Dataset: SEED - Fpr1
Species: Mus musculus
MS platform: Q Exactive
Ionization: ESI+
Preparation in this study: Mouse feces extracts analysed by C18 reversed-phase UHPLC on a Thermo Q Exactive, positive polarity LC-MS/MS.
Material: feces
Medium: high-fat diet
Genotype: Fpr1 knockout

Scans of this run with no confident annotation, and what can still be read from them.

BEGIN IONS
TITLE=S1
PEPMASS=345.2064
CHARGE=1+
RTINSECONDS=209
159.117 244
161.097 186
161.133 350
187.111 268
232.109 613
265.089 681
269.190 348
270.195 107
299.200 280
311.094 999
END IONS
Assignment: Neutral losses: CH2O2 to 299.200. Low-mass fragments fit 161.133 C12H17+, 159.117 C12H15+.

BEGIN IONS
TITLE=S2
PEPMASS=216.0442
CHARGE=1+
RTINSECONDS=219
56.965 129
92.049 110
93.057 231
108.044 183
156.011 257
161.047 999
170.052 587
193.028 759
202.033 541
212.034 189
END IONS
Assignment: Low-mass fragments fit 108.044 C6H6NO+, 92.049 C6H6N+.

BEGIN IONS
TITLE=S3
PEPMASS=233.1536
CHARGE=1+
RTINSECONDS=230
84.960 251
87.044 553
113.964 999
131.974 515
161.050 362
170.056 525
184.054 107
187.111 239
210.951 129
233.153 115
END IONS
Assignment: Tentative composition C15H21O2+. Some main peaks are unassigned, so the spectrum may be mixed.

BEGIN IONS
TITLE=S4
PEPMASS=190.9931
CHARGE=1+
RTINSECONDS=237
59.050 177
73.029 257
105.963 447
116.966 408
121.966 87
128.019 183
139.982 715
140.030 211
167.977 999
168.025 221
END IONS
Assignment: Likely inorganic or metal-containing ion.

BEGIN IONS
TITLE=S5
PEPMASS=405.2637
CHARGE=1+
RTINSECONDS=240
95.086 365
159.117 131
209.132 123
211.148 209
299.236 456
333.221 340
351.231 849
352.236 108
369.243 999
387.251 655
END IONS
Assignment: C24H37O5+; most likely C24H36O5 as [M+H]+. No structure assigned. Likely class: Steroids and steroid derivatives.
Peak assignments: m/z 369.243 C24H33O3+ (2 H2O lost); m/z 351.231 C24H31O2+ (3 H2O lost); m/z 333.221 C24H29O+ (H8O4 lost); m/z 211.148 C16H19+ (C8H18O5 lost); m/z 209.132 C16H17+ (C8H20O5 lost); m/z 159.117 C12H15+; m/z 95.086 C7H11+
Structure candidates for C24H36O5 [M+H]+, most likely first: 12alpha-hydroxy-3,7-diketocholanic acid, CC(CCC(=O)O)C1CCC2C3C(=O)CC4CC(=O)CCC4(C)C3CC(O)C12C (0.15); 3alpha,12alpha-Dihydroxy-6-oxo-5beta-chol-7-en-24-oic Acid, CC(CCC(=O)O)C1CCC2C3=CC(=O)C4CC(O)CCC4(C)C3CC(O)C21C (0.09); 6,7-diketolithocholic acid, CC(CCC(=O)O)C1CCC2C3C(=O)C(=O)C4CC(O)CCC4(C)C3CCC12C (0.04); 3alpha-Hydroxy-1,7-dioxo-5beta-cholan-24-oic Acid, CC(CCC(=O)O)C1CCC2C3C(=O)CC4CC(O)CC(=O)C4(C)C3CCC12C (0.04); 2beta,3beta-Dihydroxy-6-oxo-5alpha-chol-7-en-24-oic acid, CC(CCC(=O)O)C1CCC2C3=CC(=O)C4CC(O)C(O)CC4(C)C3CCC21C (0.03); not listed (0.65)

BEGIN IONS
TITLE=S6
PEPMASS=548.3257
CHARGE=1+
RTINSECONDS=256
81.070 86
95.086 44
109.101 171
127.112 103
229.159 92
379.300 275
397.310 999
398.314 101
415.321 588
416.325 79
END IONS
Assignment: C27H50NO8S+; most likely C27H46O8S as [M+NH4]+. No structure assigned.

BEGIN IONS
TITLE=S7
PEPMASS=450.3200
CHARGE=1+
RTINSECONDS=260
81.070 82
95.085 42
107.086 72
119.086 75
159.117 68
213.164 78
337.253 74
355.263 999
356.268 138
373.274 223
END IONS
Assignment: Tentative composition C26H44NO5+.
Peak assignments: m/z 373.274 C24H37O3+ (C2H7NO2 lost); m/z 355.263 C24H35O2+ (C2H9NO3 lost); m/z 337.253 C24H33O+ (C2H11NO4 lost); m/z 213.164 C16H21+; m/z 159.117 C12H15+; m/z 119.086 C9H11+; m/z 107.086 C8H11+; m/z 95.085 C7H11+; m/z 81.070 C6H9+

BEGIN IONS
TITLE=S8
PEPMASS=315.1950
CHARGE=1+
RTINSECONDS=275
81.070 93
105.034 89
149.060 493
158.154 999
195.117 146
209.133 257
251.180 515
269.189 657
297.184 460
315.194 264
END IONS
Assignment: Ion formula C20H27O3+; adduct and structure open.
Peak assignments: m/z 315.194 precursor; m/z 297.184 C20H25O2+ (H2O lost); m/z 269.189 C19H25O+ (CH2O2 lost); m/z 251.180 C19H23+ (CH2O2 + H2O lost); m/z 209.133 C16H17+ (C4H10O3 lost); m/z 195.117 C15H15+ (C5H12O3 lost); m/z 149.060 C9H9O2+ (C11H18O lost); m/z 105.034 C7H5O+; m/z 81.070 C6H9+
Structure candidates for C20H28O4 [M+H-H2O]+, most likely first: CC(C)(O)c1ccc2c(c1)C(O)CC1C(C)(C(=O)O)CCCC21C (0.25); 1beta,7beta-Dihydroxydehydroabietic acid, CC(C)c1ccc2c(c1)C(O)CC1C(C)(C(=O)O)CCC(O)C21C (0.04); not listed (0.71)

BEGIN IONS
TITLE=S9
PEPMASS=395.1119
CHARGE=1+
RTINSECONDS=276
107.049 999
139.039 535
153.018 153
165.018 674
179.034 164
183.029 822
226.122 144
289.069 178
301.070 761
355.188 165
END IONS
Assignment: C22H19O7+; most likely C22H18O7 as [M+H]+. No structure assigned. Likely class: Diarylheptanoids.
Peak assignments: m/z 301.070 C16H13O6+ (C6H6O lost); m/z 183.029 C8H7O5+; m/z 179.034 C9H7O4+; m/z 165.018 C8H5O4+; m/z 153.018 C7H5O4+; m/z 139.039 C7H7O3+; m/z 107.049 C7H7O+
Structure candidates for C22H18O7 [M+H]+, most likely first: O=C1c2c(O)cc(O)c(Cc3ccccc3O)c2OC(c2ccc(O)cc2)C1O (in silico) (0.11); Gericudranin E, O=C1c2c(cc(O)c(Cc3ccc(O)cc3)c2O)OC(c2ccc(O)cc2)C1O (0.04); O=C1c2c(cc(O)c(Cc3ccccc3O)c2O)OC(c2ccc(O)cc2)C1O (in silico) (0.03); not listed (0.82)

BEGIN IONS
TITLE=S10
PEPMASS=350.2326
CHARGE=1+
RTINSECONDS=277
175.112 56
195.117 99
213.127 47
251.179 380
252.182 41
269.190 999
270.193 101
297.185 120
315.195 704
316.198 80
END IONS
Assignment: [M+NH4]+ of C20H28O4; a weak lead is CC(C)(O)c1ccc2c(c1)C(O)CC1C(C)(C(=O)O)CCCC21C or something close to it.
Peak assignments: m/z 315.195 C20H27O3+ (H2O + NH3 lost); m/z 297.185 C20H25O2+ (2 H2O + NH3 lost); m/z 269.190 C19H25O+ (CH7NO3 lost); m/z 251.179 C19H23+ (CH9NO4 lost); m/z 175.112 C12H15O+ (C8H17NO3 lost)
Structure candidates for C20H28O4 [M+NH4]+, most likely first: CC(C)(O)c1ccc2c(c1)C(O)CC1C(C)(C(=O)O)CCCC21C (0.28); CC(CO)c1ccc2c(c1)C(O)CC1C(C)(C(=O)O)CCCC21C (0.12); 1beta,7beta-Dihydroxydehydroabietic acid, CC(C)c1ccc2c(c1)C(O)CC1C(C)(C(=O)O)CCC(O)C21C (0.05); CC(C)(O)c1ccc2c(c1)CCC1C(C)(C(=O)O)CCC(O)C21C (0.03); CC(O)(CO)c1ccc2c(c1)CCC1C(C)(C(=O)O)CCCC21C (0.03); not listed (0.49)

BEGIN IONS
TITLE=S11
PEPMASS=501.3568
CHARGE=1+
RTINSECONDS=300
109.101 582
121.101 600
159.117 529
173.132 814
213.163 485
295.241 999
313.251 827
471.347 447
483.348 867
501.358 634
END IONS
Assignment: C31H49O5+; most likely C31H48O5 as [M+H]+. No structure assigned.
Peak assignments: m/z 501.358 precursor; m/z 483.348 C31H47O4+ (H2O lost); m/z 471.347 C30H47O4+ (CH2O lost); m/z 295.241 C22H31+; m/z 213.163 C16H21+; m/z 173.132 C13H17+; m/z 159.117 C12H15+; m/z 121.101 C9H13+; m/z 109.101 C8H13+

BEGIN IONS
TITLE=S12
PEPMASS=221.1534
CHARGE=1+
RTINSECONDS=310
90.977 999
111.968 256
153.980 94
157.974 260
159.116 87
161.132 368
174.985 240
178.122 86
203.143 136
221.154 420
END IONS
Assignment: Tentative composition C14H21O2+. Some main peaks are unassigned, so the spectrum may be mixed.

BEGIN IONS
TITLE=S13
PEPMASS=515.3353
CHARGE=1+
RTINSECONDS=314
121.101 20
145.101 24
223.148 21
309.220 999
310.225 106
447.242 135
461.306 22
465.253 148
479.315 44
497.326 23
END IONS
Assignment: C31H47O6+; most likely C31H46O6 as [M+H]+. No structure assigned.
Peak assignments: m/z 479.315 C31H43O4+ (2 H2O lost); m/z 309.220 C22H29O+

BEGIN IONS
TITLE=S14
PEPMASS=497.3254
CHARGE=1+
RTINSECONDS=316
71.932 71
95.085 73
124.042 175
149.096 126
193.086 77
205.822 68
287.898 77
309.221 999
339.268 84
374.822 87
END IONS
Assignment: Tentative composition C31H45O5+.
Peak assignments: m/z 339.268 C24H35O+ (C7H10O4 lost); m/z 309.221 C22H29O+ (C9H16O4 lost); m/z 193.086 C11H13O3+; m/z 149.096 C10H13O+; m/z 95.085 C7H11+

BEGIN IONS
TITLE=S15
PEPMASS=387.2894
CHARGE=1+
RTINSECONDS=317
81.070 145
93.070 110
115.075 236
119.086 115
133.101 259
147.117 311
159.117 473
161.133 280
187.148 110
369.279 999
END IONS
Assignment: Likely COC(=O)CCC(C)C1CCC2C3C(O)C(O)C4CC(O)CCC4(C)C3CCC12C or a close isomer (C25H42O5, [M+H-2H2O]+). Likely class: Steroids and steroid derivatives.
Peak assignments: m/z 369.279 C25H37O2+ (H2O lost); m/z 187.148 C14H19+; m/z 161.133 C12H17+; m/z 159.117 C12H15+; m/z 147.117 C11H15+; m/z 133.101 C10H13+; m/z 119.086 C9H11+; m/z 115.075 C6H11O2+; m/z 93.070 C7H9+; m/z 81.070 C6H9+
Structure candidates, most likely first: COC(=O)CCC(C)C1CCC2C3C(O)C(O)C4CC(O)CCC4(C)C3CCC12C as [M+H-2H2O]+ (0.22); COC(=O)CCC(C)C1CCC2C3C(O)CC4(O)CC(O)CCC4(C)C3CCC12C as [M+H-2H2O]+ (0.08); COC(=O)CCC(C)C1CCC2C3CC(=O)C4CC(O)CCC4(C)C3CCC12C as [M+H-H2O]+ (0.04); not listed (0.66)

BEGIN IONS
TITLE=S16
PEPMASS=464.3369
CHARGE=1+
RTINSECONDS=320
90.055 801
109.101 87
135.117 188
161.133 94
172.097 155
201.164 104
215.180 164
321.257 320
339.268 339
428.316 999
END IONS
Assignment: Likely Ala-DCA, CC(NC(=O)CCC(C)C1CCC2C3CCC4CC(O)CCC4(C)C3CC(O)C12C)C(=O)O or a close isomer (C27H45NO5, [M+H]+). Likely class: Steroids and steroid derivatives.
Peak assignments: m/z 428.316 C27H42NO3+ (2 H2O lost); m/z 339.268 C24H35O+ (C3H11NO4 lost); m/z 321.257 C24H33+ (C3H13NO5 lost); m/z 215.180 C16H23+; m/z 201.164 C15H21+; m/z 172.097 C8H14NO3+; m/z 161.133 C12H17+; m/z 135.117 C10H15+; m/z 109.101 C8H13+; m/z 90.055 C3H8NO2+

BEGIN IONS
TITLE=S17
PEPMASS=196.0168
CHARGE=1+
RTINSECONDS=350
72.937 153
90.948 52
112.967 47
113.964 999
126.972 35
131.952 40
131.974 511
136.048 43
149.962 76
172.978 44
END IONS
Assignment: Likely inorganic or metal-containing ion.

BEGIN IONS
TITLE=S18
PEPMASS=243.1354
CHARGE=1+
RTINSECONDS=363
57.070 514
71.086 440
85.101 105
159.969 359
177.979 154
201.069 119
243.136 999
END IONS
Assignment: Low-mass fragments fit 85.101 C6H13+, 71.086 C5H11+, 57.070 C4H9+.

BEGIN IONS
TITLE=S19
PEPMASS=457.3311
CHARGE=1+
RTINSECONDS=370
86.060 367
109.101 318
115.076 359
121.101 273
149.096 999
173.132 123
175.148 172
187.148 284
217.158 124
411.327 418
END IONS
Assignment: C29H45O4+; most likely C29H44O4 as [M+H]+. No structure assigned.
Peak assignments: m/z 411.327 C28H43O2+ (CH2O2 lost); m/z 217.158 C15H21O+; m/z 187.148 C14H19+; m/z 175.148 C13H19+; m/z 173.132 C13H17+; m/z 149.096 C10H13O+; m/z 121.101 C9H13+; m/z 115.076 C6H11O2+; m/z 109.101 C8H13+
Structure candidates for C29H44O4 [M+H]+, most likely first: 30-Norhederagenin, C=C1CCC2(C(=O)O)CCC3(C)C(=CCC4C5(C)CCC(O)C(C)(CO)C5CCC43C)C2C1 (0.11); CC(C)=CCCC1=C2C(CC3(C)C2CC(O)C2C4(C)CCC(O)C(C)C4CCC23C)OC1=O (0.04); not listed (0.85)

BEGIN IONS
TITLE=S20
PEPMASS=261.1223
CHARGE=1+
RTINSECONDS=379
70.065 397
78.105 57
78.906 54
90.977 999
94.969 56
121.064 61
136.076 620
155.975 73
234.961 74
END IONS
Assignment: Low-mass fragments fit 136.076 C8H10NO+, 70.065 C4H8N+. Commonly read as 136.076 (tyrosine immonium), 70.065 (proline immonium), though other structures fit.

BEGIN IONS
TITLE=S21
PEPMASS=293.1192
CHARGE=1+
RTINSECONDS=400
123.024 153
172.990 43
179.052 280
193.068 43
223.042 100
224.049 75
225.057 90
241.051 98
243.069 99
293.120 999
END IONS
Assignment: Neutral losses: C5H8 to 225.057.

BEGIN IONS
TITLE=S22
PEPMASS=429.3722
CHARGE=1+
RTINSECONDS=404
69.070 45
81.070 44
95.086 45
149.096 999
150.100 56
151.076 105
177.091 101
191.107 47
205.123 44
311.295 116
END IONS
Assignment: Ion formula C29H49O2+; adduct and structure open. A better scan would help confirm this.
Peak assignments: m/z 311.295 C20H39O2+ (C9H10 lost); m/z 205.123 C13H17O2+; m/z 191.107 C12H15O2+; m/z 177.091 C11H13O2+; m/z 151.076 C9H11O2+; m/z 149.096 C10H13O+; m/z 95.086 C7H11+; m/z 81.070 C6H9+; m/z 69.070 C5H9+

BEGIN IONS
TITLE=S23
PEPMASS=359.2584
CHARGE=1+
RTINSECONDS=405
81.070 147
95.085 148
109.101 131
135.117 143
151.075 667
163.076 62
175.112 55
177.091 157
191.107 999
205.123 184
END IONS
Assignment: Tentative composition C23H35O3+.
Peak assignments: m/z 205.123 C13H17O2+ (C10H18O lost); m/z 191.107 C12H15O2+ (C11H20O lost); m/z 177.091 C11H13O2+ (C12H22O lost); m/z 175.112 C12H15O+ (C11H20O2 lost); m/z 163.076 C10H11O2+ (C13H24O lost); m/z 151.075 C9H11O2+; m/z 135.117 C10H15+; m/z 109.101 C8H13+; m/z 95.085 C7H11+; m/z 81.070 C6H9+

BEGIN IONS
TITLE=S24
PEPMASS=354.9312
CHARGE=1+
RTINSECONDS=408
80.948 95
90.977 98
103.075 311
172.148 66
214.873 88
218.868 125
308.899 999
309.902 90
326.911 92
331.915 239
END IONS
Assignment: Likely inorganic or metal-containing ion.

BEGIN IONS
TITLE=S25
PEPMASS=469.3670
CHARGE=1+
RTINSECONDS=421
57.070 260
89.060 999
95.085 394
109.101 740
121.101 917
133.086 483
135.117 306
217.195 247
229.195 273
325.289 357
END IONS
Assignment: C31H49O3+; most likely C31H48O3 as [M+H]+. No structure assigned.
Peak assignments: m/z 325.289 C24H37+ (C7H12O3 lost); m/z 229.195 C17H25+; m/z 217.195 C16H25+; m/z 135.117 C10H15+; m/z 121.101 C9H13+; m/z 109.101 C8H13+; m/z 95.085 C7H11+; m/z 57.070 C4H9+

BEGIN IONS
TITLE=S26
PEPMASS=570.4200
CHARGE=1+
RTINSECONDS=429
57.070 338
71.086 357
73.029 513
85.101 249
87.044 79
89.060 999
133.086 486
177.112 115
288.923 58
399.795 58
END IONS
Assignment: C28H60NO10+; most likely C28H56O10 as [M+NH4]+. No structure assigned.
Peak assignments: m/z 177.112 C8H17O4+; m/z 133.086 C6H13O3+; m/z 89.060 C4H9O2+; m/z 87.044 C4H7O2+; m/z 85.101 C6H13+; m/z 73.029 C3H5O2+; m/z 71.086 C5H11+; m/z 57.070 C4H9+
Structure candidates for C28H56O10 [M+NH4]+, most likely first: CCCCCCCCCCCC(=O)OCCOCCOCCOCCOCCOCCOCCOCCO (0.25); not listed (0.75)

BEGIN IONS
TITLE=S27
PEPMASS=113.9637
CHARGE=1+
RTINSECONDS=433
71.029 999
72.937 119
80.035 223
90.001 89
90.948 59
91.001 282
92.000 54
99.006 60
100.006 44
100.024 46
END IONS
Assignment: Probably not a sample metabolite as such: iron adduct ion, FeC2H4NO+. A better scan would help confirm this.

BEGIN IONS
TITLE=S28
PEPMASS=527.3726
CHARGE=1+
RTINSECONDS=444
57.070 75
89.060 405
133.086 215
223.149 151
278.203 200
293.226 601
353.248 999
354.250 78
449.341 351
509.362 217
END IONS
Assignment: Likely dehydropachymic acid, C=C(CCC(C(=O)O)C1C(O)CC2(C)C3=CCC4C(C)(CCC(OC(C)=O)C4(C)C)C3=CCC12C)C(C)C (C33H50O5, [M+H]+).
Peak assignments: m/z 509.362 C33H49O4+ (H2O lost); m/z 449.341 C31H45O2+ (C2H6O3 lost); m/z 353.248 C24H33O2+ (C9H18O3 lost); m/z 293.226 C22H29+; m/z 278.203 C21H26+•; m/z 223.149 C17H19+; m/z 57.070 C4H9+
Structure candidates for C33H50O5 [M+H]+, most likely first: dehydropachymic acid, C=C(CCC(C(=O)O)C1C(O)CC2(C)C3=CCC4C(C)(CCC(OC(C)=O)C4(C)C)C3=CCC12C)C(C)C (0.76); 15alpha-acetyl-dehydrosulphurenic acid,, C=C(CCC(C(=O)O)C1CC(OC(C)=O)C2(C)C3=CCC4C(C)(CCC(O)C4(C)C)C3=CCC12C)C(C)C (0.05); not listed (0.19)

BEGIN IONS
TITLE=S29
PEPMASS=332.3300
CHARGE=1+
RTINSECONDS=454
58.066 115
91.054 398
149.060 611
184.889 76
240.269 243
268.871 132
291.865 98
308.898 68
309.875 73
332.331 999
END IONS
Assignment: [M]+ of C23H42N: Benzyl-dimethyl-tetradecylammonium, CCCCCCCCCCCCCC[N+](C)(C)Cc1ccccc1, or an isomer much like it.

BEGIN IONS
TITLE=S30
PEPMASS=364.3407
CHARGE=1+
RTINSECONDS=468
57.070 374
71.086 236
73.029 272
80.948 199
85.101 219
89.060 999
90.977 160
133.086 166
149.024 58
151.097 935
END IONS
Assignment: Likely 2-[2-(2-tetradecoxyethoxy)ethoxy]ethanol, CCCCCCCCCCCCCCOCCOCCOCCO or a close isomer (C20H42O4, [M+NH4]+). Likely class: Organooxygen compounds.
Peak assignments: m/z 151.097 C6H15O4+; m/z 85.101 C6H13+; m/z 73.029 C3H5O2+; m/z 71.086 C5H11+; m/z 57.070 C4H9+
Structure candidates for C20H42O4 [M+NH4]+, most likely first: 2-[2-(2-tetradecoxyethoxy)ethoxy]ethanol, CCCCCCCCCCCCCCOCCOCCOCCO (0.70); not listed (0.30)

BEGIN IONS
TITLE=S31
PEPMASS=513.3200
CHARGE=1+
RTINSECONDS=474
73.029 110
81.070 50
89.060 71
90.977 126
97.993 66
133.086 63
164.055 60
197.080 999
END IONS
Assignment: Tentative composition C31H45O6+. A better scan would help confirm this.
Peak assignments: m/z 197.080 C10H13O4+; m/z 81.070 C6H9+; m/z 73.029 C3H5O2+

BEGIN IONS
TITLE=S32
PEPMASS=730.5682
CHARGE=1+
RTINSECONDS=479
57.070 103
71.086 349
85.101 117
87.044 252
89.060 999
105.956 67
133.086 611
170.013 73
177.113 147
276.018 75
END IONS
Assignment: [M+NH4]+ of C37H76O12; a weak lead is CCCCCCCCCCCCCCCOCCOCCOCCOCCOCCOCCOCCOCCOCCOCCOCCO or something close to it. Likely class: Organooxygen compounds.
Peak assignments: m/z 177.113 C8H17O4+; m/z 133.086 C6H13O3+; m/z 89.060 C4H9O2+; m/z 87.044 C4H7O2+; m/z 85.101 C6H13+; m/z 71.086 C5H11+; m/z 57.070 C4H9+
Structure candidates for C37H76O12 [M+NH4]+, most likely first: CCCCCCCCCCCCCCCOCCOCCOCCOCCOCCOCCOCCOCCOCCOCCOCCO (0.53); not listed (0.47)

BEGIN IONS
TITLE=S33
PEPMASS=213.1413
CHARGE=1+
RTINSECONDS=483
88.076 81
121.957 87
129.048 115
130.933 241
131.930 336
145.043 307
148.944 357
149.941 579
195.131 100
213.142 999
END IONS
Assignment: Neutral losses: H2O to 195.131.

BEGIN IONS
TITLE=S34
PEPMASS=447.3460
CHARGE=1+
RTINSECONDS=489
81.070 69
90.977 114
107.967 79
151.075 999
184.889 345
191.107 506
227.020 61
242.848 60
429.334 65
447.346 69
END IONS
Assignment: C28H47O4+; most likely C28H46O4 as [M+H]+. No structure assigned. Likely class: Prenol lipids.
Peak assignments: m/z 447.346 precursor; m/z 191.107 C12H15O2+; m/z 151.075 C9H11O2+; m/z 81.070 C6H9+
Structure candidates for C28H46O4 [M+H]+, most likely first: 13'-Carboxy-gamma-tocopherol, Cc1c(O)cc2c(c1C)OC(C)(CCCC(C)CCCC(C)CCCC(C)C(=O)O)CC2 (0.41); COc1cc(C)c2c(c1)CCC(C)(CCCC(C)CCCC(C)CCCC(C)C(=O)O)O2 (0.06); CC1=C(C)C(=O)C(CCC(C)CCCC(C)CCCC(C)CCCC(C)C(=O)O)=CC1=O (0.06); not listed (0.47)
